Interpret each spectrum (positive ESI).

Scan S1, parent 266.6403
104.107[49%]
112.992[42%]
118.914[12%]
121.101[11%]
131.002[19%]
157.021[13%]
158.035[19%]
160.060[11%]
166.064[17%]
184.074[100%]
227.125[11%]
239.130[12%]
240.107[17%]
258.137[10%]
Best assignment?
No confident match or formula. It comes off at 6.7 min.

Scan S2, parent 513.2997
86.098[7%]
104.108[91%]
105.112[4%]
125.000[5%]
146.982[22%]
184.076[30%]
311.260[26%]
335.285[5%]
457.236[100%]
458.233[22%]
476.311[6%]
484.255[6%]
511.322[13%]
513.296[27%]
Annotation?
Precursor loses C4H8 to 457.236. By mass alone: 104.108 C5H14NO+. Possible markers: 104.108 (choline). It comes off at 6.7 min.

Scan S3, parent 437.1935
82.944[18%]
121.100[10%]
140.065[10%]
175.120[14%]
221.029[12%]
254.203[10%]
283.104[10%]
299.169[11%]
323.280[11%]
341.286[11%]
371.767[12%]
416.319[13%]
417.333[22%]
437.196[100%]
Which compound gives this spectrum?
Ion formula probably C24H30NaO6+. A better scan would help confirm this. Much of the strong signal is not assigned to this ion. It comes off at 6.7 min.

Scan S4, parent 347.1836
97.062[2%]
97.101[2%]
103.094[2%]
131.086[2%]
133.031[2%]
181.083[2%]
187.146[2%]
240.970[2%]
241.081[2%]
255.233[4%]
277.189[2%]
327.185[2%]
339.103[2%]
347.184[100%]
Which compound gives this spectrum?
Ion formula probably C18H28NaO5+. This ion alone may not settle the call. It comes off at 6.8 min.

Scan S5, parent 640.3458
122.061[35%] "C7H8NO+"
126.056[23%] "C6H8NO2+"
188.095[65%]
283.019[36%]
337.273[100%]
361.272[41%] "C23H37O3+"
386.868[23%]
556.300[38%]
557.309[24%] "C25H50O11P+ loss of C4H5NO"
568.295[23%]
604.329[84%] "C29H51NO10P+ loss of 2 H2O"
605.331[22%]
622.342[59%]
640.345[76%] "C29H55NO12P+ precursor"
Identity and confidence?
Likely formula C29H54NO12P ([M+H]+, ion C29H55NO12P+). A better scan would help confirm this. Confidence 0.72. It comes off at 6.8 min.
Ranked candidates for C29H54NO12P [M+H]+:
  16% Hexosyl LPE 18:2, CCCCCC=CCC=CCCCCCCCC(=O)OC(CO)COP(=O)(O)OCCNC1OC(CO)C(O)C(O)C1O
  15% CCCCCC=CCC=CCCCCCCCC(=O)OC(CO)COP(=O)(O)OCCNCC1(O)OCC(O)C(O)C1O
  11% CCCCCC=CCC=CCCCCCCCC(=O)OCC(O)COP(=O)(O)OCCNCC1(O)OCC(O)C(O)C1O
  58% none of these

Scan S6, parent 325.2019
131.002[9%]
181.055[9%]
191.104[15%]
209.117[100%] "C12H17O3+"
210.121[16%]
219.108[8%]
220.100[9%]
237.113[81%] "C13H17O4+ loss of C5H12O"
269.138[36%] "C14H21O5+ loss of C4H8"
270.143[20%]
289.179[11%]
293.172[25%]
305.211[15%]
325.204[40%] "C18H29O5+ precursor"
Best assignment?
Ion formula probably C18H29O5+. Confidence 0.59. It comes off at 6.8 min.

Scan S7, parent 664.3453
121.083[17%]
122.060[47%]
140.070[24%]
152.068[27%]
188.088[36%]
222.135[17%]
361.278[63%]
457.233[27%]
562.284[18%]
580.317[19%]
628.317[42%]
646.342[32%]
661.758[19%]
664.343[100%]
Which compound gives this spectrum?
Ion formula probably C31H55NO12P+. A better scan would help confirm this. It comes off at 6.8 min.

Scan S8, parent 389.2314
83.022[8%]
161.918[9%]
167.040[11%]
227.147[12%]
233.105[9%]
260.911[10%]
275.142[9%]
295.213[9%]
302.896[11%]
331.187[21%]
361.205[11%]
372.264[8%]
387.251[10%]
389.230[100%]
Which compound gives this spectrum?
Ion formula probably C21H34NaO5+. A better scan would help confirm this. It comes off at 6.8 min.

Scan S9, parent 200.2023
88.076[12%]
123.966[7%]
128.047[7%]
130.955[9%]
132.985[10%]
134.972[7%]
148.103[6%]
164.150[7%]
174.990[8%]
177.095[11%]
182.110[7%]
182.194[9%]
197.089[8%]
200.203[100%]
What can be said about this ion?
Ion formula probably C12H26NO+. A better scan would help confirm this. It comes off at 6.8 min.

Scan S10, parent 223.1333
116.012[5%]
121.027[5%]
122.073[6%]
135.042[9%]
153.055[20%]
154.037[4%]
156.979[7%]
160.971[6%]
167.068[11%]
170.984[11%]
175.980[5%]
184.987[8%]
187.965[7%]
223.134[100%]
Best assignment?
Ion formula probably C13H19O3+. It comes off at 6.8 min.

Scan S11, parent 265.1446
83.081[3%]
104.108[4%]
115.982[4%]
119.085[3%]
167.068[11%]
181.078[4%]
210.092[6%]
221.900[3%]
222.965[3%]
223.134[100%] "C13H19O3+ loss of C2H2O"
224.134[12%]
236.985[4%]
237.150[4%] "C14H21O3+ loss of CO"
239.907[4%]
Annotation?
Likely formula C15H20O4 ([M+H]+, ion C15H21O4+). A better scan would help confirm this. Confidence 0.85. It comes off at 6.8 min.

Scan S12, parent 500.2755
104.108[7%] "C5H14NO+"
133.103[2%]
156.077[4%]
164.009[4%] "C2H8NNaO4P+"
203.182[2%]
216.065[2%]
361.276[100%]
362.279[17%]
445.233[5%] "C20H39NaO7P+ loss of C3H5N"
457.234[6%] "C21H39NaO7P+ loss of C2H5N"
497.335[4%]
500.276[16%] "C23H44NNaO7P+ precursor"
What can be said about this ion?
Likely formula C23H44NO7P ([M+Na]+, ion C23H44NNaO7P+). A better scan would help confirm this. Confidence 0.72. It comes off at 6.9 min.

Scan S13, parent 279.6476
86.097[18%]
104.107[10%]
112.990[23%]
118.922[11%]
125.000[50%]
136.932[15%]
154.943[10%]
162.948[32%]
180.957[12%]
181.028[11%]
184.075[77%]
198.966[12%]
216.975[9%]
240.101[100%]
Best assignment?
No annotation. It comes off at 6.9 min.

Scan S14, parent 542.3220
86.096[9%] "C5H12N+"
125.000[9%]
146.982[22%] "C2H5NaO4P+"
184.074[100%]
185.078[4%]
240.101[4%]
337.275[18%]
338.278[5%]
483.250[13%] "C23H41NaO7P+ loss of C3H9N"
484.247[4%]
539.313[9%]
539.816[9%]
540.311[3%]
542.323[48%] "C26H50NNaO7P+ precursor"
Which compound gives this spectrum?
Ion formula probably C26H50NNaO7P+. Confidence 0.87. It comes off at 6.9 min.

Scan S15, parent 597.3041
97.103[5%]
104.107[14%]
123.116[7%] "C9H15+"
155.010[12%]
184.082[7%]
263.233[9%]
335.075[13%] "C9H20O11P+"
337.275[100%] "C21H37O3+"
338.275[32%]
469.173[6%]
479.177[6%]
563.814[8%]
579.303[10%]
581.227[7%]
What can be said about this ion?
Likely the lipid LPI 18:2 (C27H49O12P, [M+H]+). Confidence 0.75. It comes off at 6.9 min.

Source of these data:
Species: Homo sapiens
MS platform: maXis 4G
Preparation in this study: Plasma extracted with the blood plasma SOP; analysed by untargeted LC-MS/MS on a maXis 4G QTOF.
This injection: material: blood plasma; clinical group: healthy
Study: Nobel twin study blood plasma
Tags: blood, serum, twins, NAFLD, Cirrhosis
